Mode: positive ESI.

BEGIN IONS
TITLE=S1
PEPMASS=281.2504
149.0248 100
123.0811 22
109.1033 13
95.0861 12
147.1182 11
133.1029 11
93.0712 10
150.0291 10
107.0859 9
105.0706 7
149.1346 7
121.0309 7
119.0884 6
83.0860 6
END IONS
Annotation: Low-mass fragments fit 123.0811 C8H11O+, 93.0712 C7H9+. No formula scored well. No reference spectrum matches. Retention time: 7.3 min.

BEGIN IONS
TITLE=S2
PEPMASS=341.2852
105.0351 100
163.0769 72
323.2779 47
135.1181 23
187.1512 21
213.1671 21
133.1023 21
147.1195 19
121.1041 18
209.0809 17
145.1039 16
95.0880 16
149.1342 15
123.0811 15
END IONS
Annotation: The ion is C24H37O+. A better scan would help confirm this. Retention time: 7.4 min.

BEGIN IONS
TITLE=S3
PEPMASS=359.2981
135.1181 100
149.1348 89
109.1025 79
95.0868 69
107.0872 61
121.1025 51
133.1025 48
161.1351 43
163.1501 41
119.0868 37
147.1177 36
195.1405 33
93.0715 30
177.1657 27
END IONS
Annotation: Low-mass fragments fit 147.1177 C11H15+, 135.1181 C10H15+, 121.1025 C9H13+, 119.0868 C9H11+, 95.0868 C7H11+. No formula scored well. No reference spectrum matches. Retention time: 7.5 min.

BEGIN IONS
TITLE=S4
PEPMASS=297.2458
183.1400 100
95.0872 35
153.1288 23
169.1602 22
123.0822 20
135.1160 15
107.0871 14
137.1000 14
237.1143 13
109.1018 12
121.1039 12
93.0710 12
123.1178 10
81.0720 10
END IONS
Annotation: Low-mass fragments fit 123.1178 C9H15+, 93.0710 C7H9+. No formula scored well. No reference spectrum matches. Retention time: 7.5 min.

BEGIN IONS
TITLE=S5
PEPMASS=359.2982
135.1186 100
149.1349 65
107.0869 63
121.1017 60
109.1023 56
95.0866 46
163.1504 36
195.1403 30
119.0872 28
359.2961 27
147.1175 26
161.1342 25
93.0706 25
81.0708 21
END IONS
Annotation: Low-mass fragments fit 147.1175 C11H15+, 121.1017 C9H13+, 109.1023 C8H13+, 95.0866 C7H11+, 93.0706 C7H9+, 81.0708 C6H9+. No formula scored well. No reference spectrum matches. Retention time: 7.5 min.

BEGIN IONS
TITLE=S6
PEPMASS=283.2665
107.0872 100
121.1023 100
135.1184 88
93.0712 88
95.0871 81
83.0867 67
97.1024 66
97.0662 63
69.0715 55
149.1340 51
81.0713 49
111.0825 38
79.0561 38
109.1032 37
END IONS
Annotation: Low-mass fragments fit 97.1024 C7H13+, 83.0867 C6H11+. No formula scored well. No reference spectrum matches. Retention time: 7.6 min.

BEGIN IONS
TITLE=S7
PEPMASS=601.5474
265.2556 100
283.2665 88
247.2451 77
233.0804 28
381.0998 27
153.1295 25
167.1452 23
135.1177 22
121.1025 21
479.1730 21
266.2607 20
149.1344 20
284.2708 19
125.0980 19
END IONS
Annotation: Low-mass fragments fit 135.1177 C10H15+. No formula scored well. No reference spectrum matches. Retention time: 7.6 min.

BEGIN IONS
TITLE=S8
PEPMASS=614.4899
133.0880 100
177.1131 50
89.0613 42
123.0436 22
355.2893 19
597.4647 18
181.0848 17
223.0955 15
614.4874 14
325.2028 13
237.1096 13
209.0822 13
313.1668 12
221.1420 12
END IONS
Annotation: Precursor loses NH3 to 597.4647. No formula scored well. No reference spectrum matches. Retention time: 7.9 min.

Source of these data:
Species: Homo sapiens
MS platform: maXis
Sample metadata: method: C18 RP-UHPLC, positive ESI, Bruker maXis Impact HD; material: feces (swab extract); extract: 90% ethanol, resuspended in 50% methanol
Dataset: feeding study
Accession: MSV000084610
